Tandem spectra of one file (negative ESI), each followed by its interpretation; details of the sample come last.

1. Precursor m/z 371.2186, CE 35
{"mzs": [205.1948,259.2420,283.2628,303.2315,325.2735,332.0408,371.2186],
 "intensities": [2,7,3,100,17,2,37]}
Candidate ion formulas, none certain: C23H31O4- (score 0.24, explains 55%). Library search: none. Elutes at 149 s.

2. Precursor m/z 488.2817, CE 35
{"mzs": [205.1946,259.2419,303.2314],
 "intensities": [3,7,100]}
Candidate ion formulas, none certain: C31H38NO4- (score 0.58, explains 68%). If right, neutral C31H39NO4, [M-H]-. If C31H38NO4-: main product ions: 303.2314 C20H31O2-, 259.2419 C19H31-. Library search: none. Elutes at 150 s.

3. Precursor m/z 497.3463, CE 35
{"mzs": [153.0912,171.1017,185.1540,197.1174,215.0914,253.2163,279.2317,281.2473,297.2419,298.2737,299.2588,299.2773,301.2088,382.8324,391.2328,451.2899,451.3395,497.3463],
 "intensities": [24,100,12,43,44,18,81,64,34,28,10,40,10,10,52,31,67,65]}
Tentative composition C28H49O7-. The spectrum may be mixed. Elutes at 150 s.
Peak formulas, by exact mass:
153.0912: C9H13O2-
171.1017: C9H15O3-
185.1540: C11H21O2-
197.1174: C11H17O3-
215.0914: C10H15O5-
253.2163: C16H29O2-
279.2317: C18H31O2-
281.2473: C18H33O2-
297.2419: C18H33O3-
299.2588: C18H35O3-
451.3395: C27H47O5- (CH2O2 lost)
497.3463: C28H49O7- (precursor)

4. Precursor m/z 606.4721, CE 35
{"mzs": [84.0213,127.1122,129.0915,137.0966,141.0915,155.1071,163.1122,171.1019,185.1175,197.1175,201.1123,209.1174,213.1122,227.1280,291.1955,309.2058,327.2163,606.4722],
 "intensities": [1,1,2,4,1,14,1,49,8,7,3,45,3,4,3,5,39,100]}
Candidate ion formulas, none certain: C36H64NO6- (score 0.67, explains 98%). If C36H64NO6-: assigned ions: 327.2163 C18H31O5-, 309.2058 C18H29O4-, 291.1955 C18H27O3-, 227.1280 C12H19O4-, 213.1122 C11H17O4-, 209.1174 C12H17O3-, 201.1123 C10H17O4-, 197.1175 C11H17O3-, 185.1175 C10H17O3-, 171.1019 C9H15O3-, 155.1071 C9H15O2-, 137.0966 C9H13O-. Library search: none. Elutes at 151 s.

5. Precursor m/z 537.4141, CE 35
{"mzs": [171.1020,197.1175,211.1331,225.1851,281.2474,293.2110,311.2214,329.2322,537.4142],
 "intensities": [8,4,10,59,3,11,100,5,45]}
Tentative composition C32H57O6-. Elutes at 152 s.
Peak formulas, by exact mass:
171.1020: C9H15O3-
211.1331: C12H19O3-
225.1851: C14H25O2-
293.2110: C18H29O3-
311.2214: C18H31O4-
329.2322: C18H33O5-
537.4142: C32H57O6- (precursor)

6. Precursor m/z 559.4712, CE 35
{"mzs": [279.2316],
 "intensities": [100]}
Ion formula C36H63O4-; adduct and structure open. This scan alone may not settle the call. Elutes at 152 s.
Peak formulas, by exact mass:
279.2316: C18H31O2-

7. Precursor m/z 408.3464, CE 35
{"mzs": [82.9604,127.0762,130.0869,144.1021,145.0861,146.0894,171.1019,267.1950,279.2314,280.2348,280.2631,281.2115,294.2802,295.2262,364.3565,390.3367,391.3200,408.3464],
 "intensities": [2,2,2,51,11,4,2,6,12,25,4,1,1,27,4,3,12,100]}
Likely formula C25H47NO3 ([M-H]-, ion C25H46NO3-). Elutes at 152 s.
Peak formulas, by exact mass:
127.0762: C7H11O2-
130.0869: C6H12NO2-
144.1021: C7H14NO2-
145.0861: C7H13O3-
267.1950: C16H27O3-
279.2314: C18H31O2-
280.2631: C18H34NO-
295.2262: C18H31O3-
364.3565: C24H46NO- (CO2 lost)
390.3367: C25H44NO2- (H2O lost)
391.3200: C25H43O3- (NH3 lost)
408.3464: C25H46NO3- (precursor)
Chance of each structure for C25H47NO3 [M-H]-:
CCCCCCCCC=CCCCCCCCC(=O)NC(CCCCC)C(=O)O (in silico) 0.07
not listed 0.93

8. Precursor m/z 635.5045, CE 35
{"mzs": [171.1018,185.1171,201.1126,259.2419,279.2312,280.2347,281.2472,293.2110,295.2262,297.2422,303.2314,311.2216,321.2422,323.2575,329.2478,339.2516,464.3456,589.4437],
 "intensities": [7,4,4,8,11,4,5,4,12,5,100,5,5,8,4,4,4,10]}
Tentative composition C42H67O4-. Elutes at 152 s.
Peak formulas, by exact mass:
171.1018: C9H15O3-
185.1171: C10H17O3-
201.1126: C10H17O4-
259.2419: C19H31-
279.2312: C18H31O2-
281.2472: C18H33O2-
293.2110: C18H29O3-
295.2262: C18H31O3-
297.2422: C18H33O3-
303.2314: C20H31O2-
311.2216: C18H31O4-
321.2422: C20H33O3-
323.2575: C20H35O3-

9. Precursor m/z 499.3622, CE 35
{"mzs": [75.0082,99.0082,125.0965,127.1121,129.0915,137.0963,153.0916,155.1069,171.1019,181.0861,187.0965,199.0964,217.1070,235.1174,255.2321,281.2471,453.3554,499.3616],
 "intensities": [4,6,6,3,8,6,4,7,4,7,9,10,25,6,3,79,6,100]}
Tentative composition C28H51O7-. Elutes at 153 s.
Peak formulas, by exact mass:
75.0082: C2H3O3-
99.0082: C4H3O3-
125.0965: C8H13O-
127.1121: C8H15O-
129.0915: C7H13O2-
137.0963: C9H13O-
153.0916: C9H13O2-
155.1069: C9H15O2-
171.1019: C9H15O3-
181.0861: C10H13O3-
187.0965: C9H15O4-
199.0964: C10H15O4-
217.1070: C10H17O5-
235.1174: C10H19O6-
255.2321: C16H31O2-
281.2471: C18H33O2-
453.3554: C27H49O5- (CH2O2 lost)
499.3616: C28H51O7- (precursor)

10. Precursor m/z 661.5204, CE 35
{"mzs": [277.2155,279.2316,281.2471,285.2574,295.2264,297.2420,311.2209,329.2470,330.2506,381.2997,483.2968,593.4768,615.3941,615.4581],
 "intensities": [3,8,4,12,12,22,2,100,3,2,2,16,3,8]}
Likely formula C44H70O4 ([M-H]-, ion C44H69O4-). Elutes at 153 s.
Peak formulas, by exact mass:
279.2316: C18H31O2-
281.2471: C18H33O2-
285.2574: C21H33-
295.2264: C18H31O3-
297.2420: C18H33O3-
329.2470: C22H33O2-
Chance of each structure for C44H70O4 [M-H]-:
CCC=CCC=CCC=CCC=CCC=CCCCCCC(=O)OC(C=CCC=CCC=CCCCCC)CCCCCCCC(=O)O 0.30
CCC=CCC=CCC=CCC=CCC=CCCCCCC(=O)OC(CCCCCCC=CCC=CCC=CCCCCC)CC(=O)O (in silico) 0.05
not listed 0.65

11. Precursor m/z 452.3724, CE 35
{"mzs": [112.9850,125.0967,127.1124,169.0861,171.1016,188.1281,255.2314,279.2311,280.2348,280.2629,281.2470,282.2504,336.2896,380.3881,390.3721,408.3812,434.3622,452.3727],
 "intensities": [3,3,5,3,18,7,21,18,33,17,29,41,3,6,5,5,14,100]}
Mass differences fit H2O to 434.3622. No formula scored well. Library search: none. The spectrum may be mixed. Elutes at 154 s.

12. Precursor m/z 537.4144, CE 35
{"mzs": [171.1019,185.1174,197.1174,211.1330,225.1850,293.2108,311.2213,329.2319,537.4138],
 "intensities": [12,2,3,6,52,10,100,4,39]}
Tentative composition C32H57O6-. Elutes at 155 s.
Peak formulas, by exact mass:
171.1019: C9H15O3-
211.1330: C12H19O3-
225.1850: C14H25O2-
293.2108: C18H29O3-
311.2213: C18H31O4-
537.4138: C32H57O6- (precursor)

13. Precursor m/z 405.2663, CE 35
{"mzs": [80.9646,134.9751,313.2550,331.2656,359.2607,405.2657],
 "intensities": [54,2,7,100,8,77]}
Mass differences fit C2H2O3 to 331.2656. Candidate ion formulas, none certain: C21H41O5S- (score 0.48, explains 100%). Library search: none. Elutes at 155 s.

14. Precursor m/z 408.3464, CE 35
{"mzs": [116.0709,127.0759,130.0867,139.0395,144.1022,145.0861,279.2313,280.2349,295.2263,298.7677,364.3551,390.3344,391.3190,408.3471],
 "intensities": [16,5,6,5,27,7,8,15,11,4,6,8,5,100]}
Likely formula C25H47NO3 ([M-H]-, ion C25H46NO3-). Elutes at 156 s.
Peak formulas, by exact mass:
116.0709: C5H10NO2-
127.0759: C7H11O2-
130.0867: C6H12NO2-
139.0395: C7H7O3-
144.1022: C7H14NO2-
145.0861: C7H13O3-
279.2313: C18H31O2-
295.2263: C18H31O3-
364.3551: C24H46NO- (CO2 lost)
390.3344: C25H44NO2- (H2O lost)
391.3190: C25H43O3- (NH3 lost)
408.3471: C25H46NO3- (precursor)
Chance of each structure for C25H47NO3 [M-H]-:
CCCCCCCCC=CCCCCCCCC(=O)NC(CCCCC)C(=O)O (in silico) 0.07
not listed 0.93

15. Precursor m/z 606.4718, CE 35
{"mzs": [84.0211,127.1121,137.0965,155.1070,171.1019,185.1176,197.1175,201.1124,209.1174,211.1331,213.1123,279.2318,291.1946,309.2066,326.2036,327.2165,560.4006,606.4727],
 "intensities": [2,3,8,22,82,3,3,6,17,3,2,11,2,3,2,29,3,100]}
Candidate ion formulas, none certain: C36H64NO6- (score 0.66, explains 98%). If right, neutral C36H65NO6, [M-H]-. If C36H64NO6-: assigned ions: 327.2165 C18H31O5-, 309.2066 C18H29O4-, 279.2318 C18H31O2-, 209.1174 C12H17O3-, 201.1124 C10H17O4-, 171.1019 C9H15O3-, 155.1070 C9H15O2-, 137.0965 C9H13O-. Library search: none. Elutes at 156 s.

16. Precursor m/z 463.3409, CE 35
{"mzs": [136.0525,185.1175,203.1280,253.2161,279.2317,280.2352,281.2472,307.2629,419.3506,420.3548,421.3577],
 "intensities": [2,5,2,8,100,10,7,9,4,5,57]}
Ion formula C28H47O5-; adduct and structure open. This scan alone may not settle the call. Elutes at 156 s.
Peak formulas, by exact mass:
185.1175: C10H17O3-
253.2161: C16H29O2-
279.2317: C18H31O2-
281.2472: C18H33O2-
307.2629: C20H35O2-
419.3506: C27H47O3- (CO2 lost)

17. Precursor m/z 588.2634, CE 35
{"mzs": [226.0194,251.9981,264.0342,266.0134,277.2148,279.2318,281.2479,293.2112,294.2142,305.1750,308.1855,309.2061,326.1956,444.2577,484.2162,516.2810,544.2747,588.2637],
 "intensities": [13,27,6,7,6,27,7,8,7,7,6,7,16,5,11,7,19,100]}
Mass differences fit CO2 to 544.2747. Candidate ion formulas, none certain: C27H42NO13- (score 0.51, explains 96%). If right, neutral C27H43NO13, [M-H]-. If C27H42NO13-: assigned ions: 544.2747 C26H42NO11-, 516.2810 C25H42NO10-, 484.2162 C23H34NO10-, 444.2577 C22H38NO8-, 326.1956 C17H28NO5-, 309.2061 C18H29O4-, 308.1855 C17H26NO4-, 305.1750 C18H25O4-, 293.2112 C18H29O3-, 281.2479 C18H33O2-, 279.2318 C18H31O2-, 277.2148 C18H29O2-, 266.0134 C7H8NO10-, 264.0342 C8H10NO9-, 251.9981 C6H6NO10-, 226.0194 C5H8NO9-. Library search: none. The spectrum may be mixed. Elutes at 156 s.

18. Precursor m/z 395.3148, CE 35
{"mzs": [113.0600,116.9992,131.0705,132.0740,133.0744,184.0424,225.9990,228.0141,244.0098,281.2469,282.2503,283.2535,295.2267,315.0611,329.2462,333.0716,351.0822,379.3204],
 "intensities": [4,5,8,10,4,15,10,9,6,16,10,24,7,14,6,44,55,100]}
Tentative composition C24H43O4-. This scan alone may not settle the call. Much of the strong signal is not assigned to this ion. Elutes at 157 s.

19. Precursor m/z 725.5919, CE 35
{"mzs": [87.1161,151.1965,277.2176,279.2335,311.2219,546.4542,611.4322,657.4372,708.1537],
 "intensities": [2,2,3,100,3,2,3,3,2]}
Candidate ion formulas, none certain: C43H81O8- (score 0.75, explains 62%). If right, neutral C43H82O8, [M-H]-. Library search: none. Elutes at 157 s.

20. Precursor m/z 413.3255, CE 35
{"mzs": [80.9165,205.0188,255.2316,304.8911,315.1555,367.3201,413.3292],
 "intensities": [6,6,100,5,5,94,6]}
Tentative composition C24H45O5-. Elutes at 159 s.
Peak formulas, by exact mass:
255.2316: C16H31O2-
367.3201: C23H43O3- (CH2O2 lost)
413.3292: C24H45O5- (precursor)

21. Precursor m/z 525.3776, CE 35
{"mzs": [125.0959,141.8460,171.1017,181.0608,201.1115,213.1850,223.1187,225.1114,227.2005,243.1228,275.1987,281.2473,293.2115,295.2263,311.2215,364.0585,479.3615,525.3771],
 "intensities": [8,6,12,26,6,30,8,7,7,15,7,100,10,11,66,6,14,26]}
Ion formula C30H53O7-; adduct and structure open. Likely class: Glycerolipids. This scan alone may not settle the call. The spectrum may be mixed. Elutes at 159 s.
Peak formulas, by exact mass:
125.0959: C8H13O-
171.1017: C9H15O3-
201.1115: C10H17O4-
213.1850: C13H25O2-
223.1187: C9H19O6-
225.1114: C12H17O4-
227.2005: C14H27O2-
243.1228: C12H19O5-
275.1987: C18H27O2-
281.2473: C18H33O2-
293.2115: C18H29O3-
295.2263: C18H31O3-
311.2215: C18H31O4-
525.3771: C30H53O7- (precursor)

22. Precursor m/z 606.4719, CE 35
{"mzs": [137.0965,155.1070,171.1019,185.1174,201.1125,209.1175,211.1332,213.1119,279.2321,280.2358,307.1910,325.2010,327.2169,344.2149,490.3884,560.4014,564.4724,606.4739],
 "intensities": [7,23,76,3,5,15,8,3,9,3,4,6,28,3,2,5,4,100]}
Candidate ion formulas, none certain: C36H64NO6- (score 0.71, explains 94%). If C36H64NO6-: fragments: 327.2169 C18H31O5-, 325.2010 C18H29O5-, 307.1910 C18H27O4-, 279.2321 C18H31O2-, 211.1332 C12H19O3-, 209.1175 C12H17O3-, 201.1125 C10H17O4-, 171.1019 C9H15O3-, 155.1070 C9H15O2-, 137.0965 C9H13O-. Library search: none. Elutes at 159 s.

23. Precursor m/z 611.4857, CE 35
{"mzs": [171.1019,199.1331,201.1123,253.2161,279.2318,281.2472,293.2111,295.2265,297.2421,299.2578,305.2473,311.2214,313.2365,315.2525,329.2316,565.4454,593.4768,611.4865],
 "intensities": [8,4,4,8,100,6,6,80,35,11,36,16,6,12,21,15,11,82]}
Tentative composition C36H67O7-. Elutes at 159 s.
Peak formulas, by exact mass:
171.1019: C9H15O3-
253.2161: C16H29O2-
279.2318: C18H31O2-
281.2472: C18H33O2-
293.2111: C18H29O3-
295.2265: C18H31O3-
297.2421: C18H33O3-
299.2578: C18H35O3-
305.2473: C20H33O2-
311.2214: C18H31O4-
313.2365: C18H33O4-
315.2525: C18H35O4-
329.2316: C18H33O5-
565.4454: C34H61O6- (C2H6O lost)
593.4768: C36H65O6- (H2O lost)
611.4865: C36H67O7- (precursor)

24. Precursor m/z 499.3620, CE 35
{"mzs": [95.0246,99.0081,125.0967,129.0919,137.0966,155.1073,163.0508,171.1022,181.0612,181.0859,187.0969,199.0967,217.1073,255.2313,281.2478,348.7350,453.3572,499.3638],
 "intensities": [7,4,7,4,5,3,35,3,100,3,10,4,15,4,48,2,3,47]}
Ion formula C28H51O7-; adduct and structure open. Another ion of the same compound would help confirm this. Much of the strong signal is not assigned to this ion. The spectrum may be mixed. Elutes at 159 s.

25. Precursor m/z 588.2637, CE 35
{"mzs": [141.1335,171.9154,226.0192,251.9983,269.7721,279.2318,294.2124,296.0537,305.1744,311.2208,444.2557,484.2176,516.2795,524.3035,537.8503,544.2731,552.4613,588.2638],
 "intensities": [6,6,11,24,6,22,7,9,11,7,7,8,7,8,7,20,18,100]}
Mass differences fit CO2 to 544.2731. Candidate ion formulas, none certain: C31H42NO8S- (score 0.16, explains 70%). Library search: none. The spectrum may be mixed. Elutes at 160 s.

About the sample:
Organism or sample type: Homo sapiens
MS platform: Obitrap ID-X Tribrid
Material: tibial bone
Time: 872 days post-mortem
Decomposition stage: Skeletonised
Method: HILIC, negative ESI, metabolomics
Clinical group: deceased body donor
Data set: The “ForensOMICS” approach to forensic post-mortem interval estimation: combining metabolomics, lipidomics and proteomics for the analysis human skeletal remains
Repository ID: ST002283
